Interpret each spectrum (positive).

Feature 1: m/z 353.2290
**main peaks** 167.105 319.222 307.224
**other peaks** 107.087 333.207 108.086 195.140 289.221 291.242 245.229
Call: Best ion formula, uncertain: C20H33O5+. This scan alone may not settle the call. tR 5.3 min.
Annotated peaks: 107.087 = C8H11+; 167.105 = C10H15O2+; 195.140 = C12H19O2+; 245.229 = C18H29+; 307.224 = C19H31O3+ (CH2O2 lost)

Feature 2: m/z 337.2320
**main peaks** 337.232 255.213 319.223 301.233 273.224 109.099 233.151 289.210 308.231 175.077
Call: Best ion formula, uncertain: C20H31O4+. The selected precursor is its M+2 isotope peak. tR 5.2 min.

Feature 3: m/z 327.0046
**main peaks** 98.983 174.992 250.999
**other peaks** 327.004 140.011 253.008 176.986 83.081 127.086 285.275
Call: Best ion formula, uncertain: C9H19Cl3O4P+. This scan alone may not settle the call. tR 5.0 min.
Ranked candidates for C9H18Cl3O4P [M+H]+: Tris(2-chloropropyl) phosphate, CC(Cl)COP(=O)(OCC(C)Cl)OCC(C)Cl (24%); Tris(1-chloro-2-propyl)phosphate, CC(CCl)OP(=O)(OC(C)CCl)OC(C)CCl (10%); bis(1-chloropropan-2-yl) 2-chloropropyl phosphate, CC(Cl)COP(=O)(OC(C)CCl)OC(C)CCl (4%); 1-chloropropan-2-yl bis(2-chloropropyl) phosphate, CC(Cl)COP(=O)(OCC(C)Cl)OC(C)CCl (3%); Tris(3-chloropropyl) phosphate, O=P(OCCCCl)(OCCCCl)OCCCCl (3%); not listed (56%)

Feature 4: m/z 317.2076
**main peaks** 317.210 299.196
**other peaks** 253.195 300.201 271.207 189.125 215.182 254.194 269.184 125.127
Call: The ion is C20H29O3+. This scan alone may not settle the call. tR 5.6 min.

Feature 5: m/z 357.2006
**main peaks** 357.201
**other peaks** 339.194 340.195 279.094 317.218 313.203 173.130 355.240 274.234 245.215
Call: Best ion formula, uncertain: C20H30NaO4+. This scan alone may not settle the call. tR 5.2 min.

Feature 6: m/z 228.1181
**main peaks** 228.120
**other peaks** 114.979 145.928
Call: Best ion formula, uncertain: C9H19NNaO4+. Another ion of the same compound would help confirm this. tR 5.1 min.

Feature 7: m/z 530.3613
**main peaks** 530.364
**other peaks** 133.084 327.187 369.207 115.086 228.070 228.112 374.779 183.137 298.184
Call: Small ions: 115.086 C5H11N2O+. tR 5.4 min.

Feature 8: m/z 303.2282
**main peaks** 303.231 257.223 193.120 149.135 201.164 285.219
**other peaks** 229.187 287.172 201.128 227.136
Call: The ion is C20H31O2+. This scan alone may not settle the call. tR 5.3 min.

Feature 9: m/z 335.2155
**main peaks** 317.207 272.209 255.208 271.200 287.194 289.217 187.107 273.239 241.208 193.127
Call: Best ion formula, uncertain: C20H29O4+. The selected precursor is its M+2 isotope peak. tR 5.2 min.

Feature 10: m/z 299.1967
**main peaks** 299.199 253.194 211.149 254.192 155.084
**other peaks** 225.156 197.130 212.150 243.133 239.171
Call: The ion is C20H27O2+. This scan alone may not settle the call. tR 5.4 min.
Annotated peaks: 155.084 = C12H11+; 197.130 = C15H17+; 211.149 = C16H19+ (C4H8O2 lost); 253.194 = C19H25+ (CH2O2 lost); 299.199 = C20H27O2+ precursor

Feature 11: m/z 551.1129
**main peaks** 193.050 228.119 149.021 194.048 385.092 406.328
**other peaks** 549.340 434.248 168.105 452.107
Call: Best ion formula, uncertain: C28H23O12+. This scan alone may not settle the call. Much of the strong signal is not assigned to this ion. tR 5.1 min.

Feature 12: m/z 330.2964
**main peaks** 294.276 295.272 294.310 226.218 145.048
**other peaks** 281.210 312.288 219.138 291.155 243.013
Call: Best ion formula, uncertain: C19H40NO3+. This scan alone may not settle the call. tR 5.1 min.

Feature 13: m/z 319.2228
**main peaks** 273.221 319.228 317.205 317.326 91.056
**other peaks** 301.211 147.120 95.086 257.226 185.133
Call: C20H31O3+; most likely C20H30O3 as [M+H]+. No structure assigned. This scan alone may not settle the call. tR 5.5 min.
Annotated peaks: 91.056 = C7H7+; 95.086 = C7H11+; 185.133 = C14H17+; 257.226 = C19H29+ (CH2O3 lost); 273.221 = C19H29O+ (CH2O2 lost); 319.228 = C20H31O3+ precursor
Ranked candidates for C20H30O3 [M+H]+: Isosteviol, CC12CCC3C(CCC4C(C)(C(=O)O)CCCC34C)(CC1=O)C2 (32%); CC1(C=O)CCCC2(C)C1CCC13CC(CCC12)C(C(=O)O)C3 (9%); Steviol, C=C1CC23CCC4C(C)(C(=O)O)CCCC4(C)C2CCC1(O)C3 (4%); C=C1CCC2C(C)(C(=O)O)CCCC2(C)C1CCC(C=O)=CC (4%); Hymatoxin L, CC1(CCO)CCC2C(=CC3OC(=O)C4(C)CCCC2(C)C34)C1 (3%); not listed (48%)

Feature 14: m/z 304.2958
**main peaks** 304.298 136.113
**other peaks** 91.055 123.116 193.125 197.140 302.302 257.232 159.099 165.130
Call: Best ion formula, uncertain: C21H38N+. This scan alone may not settle the call. tR 5.4 min.
Annotated peaks: 91.055 = C7H7+; 123.116 = C9H15+; 136.113 = C9H14N+; 304.298 = C21H38N+ precursor

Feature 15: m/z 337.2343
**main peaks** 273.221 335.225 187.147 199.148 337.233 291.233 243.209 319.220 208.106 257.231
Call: Best ion formula, uncertain: C20H33O4+. Much of the strong signal is not assigned to this ion. tR 5.1 min.

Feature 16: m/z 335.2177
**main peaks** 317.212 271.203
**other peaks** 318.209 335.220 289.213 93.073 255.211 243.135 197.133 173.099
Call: C20H31O4+; most likely C20H30O4 as [M+H]+. No structure assigned. This scan alone may not settle the call. tR 5.0 min.
Annotated peaks: 255.211 = C19H27+ (CH4O4 lost); 271.203 = C19H27O+ (CH2O2 + H2O lost); 289.213 = C19H29O2+ (CH2O2 lost); 317.212 = C20H29O3+ (H2O lost); 335.220 = C20H31O4+ precursor

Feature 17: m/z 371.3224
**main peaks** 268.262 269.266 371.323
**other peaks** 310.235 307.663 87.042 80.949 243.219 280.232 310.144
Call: Best ion formula, uncertain: C21H43N2O3+. This scan alone may not settle the call. tR 5.3 min.
Annotated peaks: 268.262 = C17H34NO+; 371.323 = C21H43N2O3+ precursor

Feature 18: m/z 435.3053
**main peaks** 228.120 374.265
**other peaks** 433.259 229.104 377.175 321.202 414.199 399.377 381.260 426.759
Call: Best ion formula, uncertain: C26H43O5+. This scan alone may not settle the call. Much of the strong signal is not assigned to this ion. tR 5.1 min.

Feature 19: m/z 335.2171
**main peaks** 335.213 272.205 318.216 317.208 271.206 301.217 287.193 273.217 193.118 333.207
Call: Losses from the precursor: H2O to 317.208. tR 5.4 min.

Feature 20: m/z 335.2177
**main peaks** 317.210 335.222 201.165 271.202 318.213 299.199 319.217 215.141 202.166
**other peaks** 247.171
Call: C20H31O4+; most likely C20H30O4 as [M+H]+. No structure assigned. This scan alone may not settle the call. tR 5.1 min.
Annotated peaks: 201.165 = C15H21+; 215.141 = C15H19O+; 247.171 = C16H23O2+ (C4H8O2 lost); 271.202 = C19H27O+ (CH2O2 + H2O lost); 299.199 = C20H27O2+ (2 H2O lost); 317.210 = C20H29O3+ (H2O lost); 335.222 = C20H31O4+ precursor

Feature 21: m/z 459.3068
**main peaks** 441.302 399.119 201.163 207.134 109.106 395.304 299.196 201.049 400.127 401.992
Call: Best ion formula, uncertain: C28H43O5+. This scan alone may not settle the call. Much of the strong signal is not assigned to this ion. tR 5.6 min.

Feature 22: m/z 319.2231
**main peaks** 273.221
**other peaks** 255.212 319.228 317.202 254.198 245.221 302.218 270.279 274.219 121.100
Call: The ion is C20H31O3+. This scan alone may not settle the call. tR 5.3 min.
Annotated peaks: 121.100 = C9H13+; 255.212 = C19H27+ (CH2O2 + H2O lost); 273.221 = C19H29O+ (CH2O2 lost); 319.228 = C20H31O3+ precursor
Ranked candidates for C20H30O3 [M+H]+: Isosteviol, CC12CCC3C(CCC4C(C)(C(=O)O)CCCC34C)(CC1=O)C2 (17%); not listed (83%)

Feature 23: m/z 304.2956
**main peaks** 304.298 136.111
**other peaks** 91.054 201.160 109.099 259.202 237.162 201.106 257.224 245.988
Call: Best ion formula, uncertain: C21H38N+. This scan alone may not settle the call. tR 5.4 min.
Annotated peaks: 91.054 = C7H7+; 136.111 = C9H14N+; 304.298 = C21H38N+ precursor

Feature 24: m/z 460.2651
**main peaks** 119.085 415.211 460.272 135.080
**other peaks** 147.063 177.108 89.057 171.115 417.219 326.298
Call: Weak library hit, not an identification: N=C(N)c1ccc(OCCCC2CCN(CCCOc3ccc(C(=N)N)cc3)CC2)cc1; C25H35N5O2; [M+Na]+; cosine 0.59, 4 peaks. Losses from the precursor: C2H7N to 415.211. tR 5.3 min.

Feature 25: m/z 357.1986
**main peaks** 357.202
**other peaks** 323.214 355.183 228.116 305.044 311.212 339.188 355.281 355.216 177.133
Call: Losses from the precursor: H2O to 339.188, C6H12O6 to 177.133. tR 5.1 min.

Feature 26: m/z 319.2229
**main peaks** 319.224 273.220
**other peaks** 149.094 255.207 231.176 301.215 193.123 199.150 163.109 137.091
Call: C20H31O3+; most likely C20H30O3 as [M+H]+. No structure assigned. This scan alone may not settle the call. tR 5.3 min.
Annotated peaks: 193.123 = C12H17O2+; 199.150 = C15H19+; 231.176 = C16H23O+ (C4H8O2 lost); 255.207 = C19H27+ (CH2O2 + H2O lost); 273.220 = C19H29O+ (CH2O2 lost); 301.215 = C20H29O2+ (H2O lost); 319.224 = C20H31O3+ precursor
Ranked candidates for C20H30O3 [M+H]+: Isosteviol, CC12CCC3C(CCC4C(C)(C(=O)O)CCCC34C)(CC1=O)C2 (35%); Steviol, C=C1CC23CCC4C(C)(C(=O)O)CCCC4(C)C2CCC1(O)C3 (20%); C=C1CC23CCC4C(C)(C)CCCC4(C(=O)O)C2(O)CCC1C3 (6%); CC1(C(=O)O)CCCC2(C)C3CCC4CC35CC4COC(C5)C12 (3%); not listed (36%)

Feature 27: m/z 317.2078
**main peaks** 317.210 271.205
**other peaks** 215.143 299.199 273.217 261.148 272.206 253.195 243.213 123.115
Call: C20H29O3+; most likely C20H28O3 as [M+H]+. No structure assigned. tR 5.1 min.
Annotated peaks: 123.115 = C9H15+; 215.143 = C15H19O+; 243.213 = C18H27+ (C2H2O3 lost); 253.195 = C19H25+ (CH2O2 + H2O lost); 261.148 = C16H21O3+ (C4H8 lost); 271.205 = C19H27O+ (CH2O2 lost); 299.199 = C20H27O2+ (H2O lost); 317.210 = C20H29O3+ precursor

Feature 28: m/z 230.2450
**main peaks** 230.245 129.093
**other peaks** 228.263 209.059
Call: The ion is C14H32NO+. This scan alone may not settle the call. tR 5.1 min.

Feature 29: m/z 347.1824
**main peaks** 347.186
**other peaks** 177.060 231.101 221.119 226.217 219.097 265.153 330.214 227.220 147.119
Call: The ion is C20H27O5+. This scan alone may not settle the call. tR 5.2 min.

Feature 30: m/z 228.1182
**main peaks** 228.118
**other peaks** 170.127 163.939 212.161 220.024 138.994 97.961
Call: Best ion formula, uncertain: C9H19NNaO4+. Another ion of the same compound would help confirm this. tR 5.1 min.

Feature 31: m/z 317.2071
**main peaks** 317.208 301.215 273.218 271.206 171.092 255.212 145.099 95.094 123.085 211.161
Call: Best ion formula, uncertain: C20H29O3+. This scan alone may not settle the call. tR 5.2 min.

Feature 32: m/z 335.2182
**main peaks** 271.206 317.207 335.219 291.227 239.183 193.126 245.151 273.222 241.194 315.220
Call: The ion is C20H31O4+. This scan alone may not settle the call. Much of the strong signal is not assigned to this ion. tR 5.1 min.

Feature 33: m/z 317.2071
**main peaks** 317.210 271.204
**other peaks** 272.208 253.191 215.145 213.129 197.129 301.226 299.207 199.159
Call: C20H29O3+; most likely C20H28O3 as [M+H]+. No structure assigned. This scan alone may not settle the call. tR 5.2 min.
Annotated peaks: 213.129 = C15H17O+; 215.145 = C15H19O+; 271.204 = C19H27O+ (CH2O2 lost); 317.210 = C20H29O3+ precursor

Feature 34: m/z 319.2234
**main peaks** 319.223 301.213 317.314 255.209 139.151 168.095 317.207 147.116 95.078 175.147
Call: The ion is C20H31O3+. This scan alone may not settle the call. Much of the strong signal is not assigned to this ion. tR 5.5 min.

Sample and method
Source: Homo sapiens
Mass spectrometer: maXis
Preparation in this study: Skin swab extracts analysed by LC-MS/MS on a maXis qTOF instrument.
This injection: material: skin swab extract
Project: skin swabs
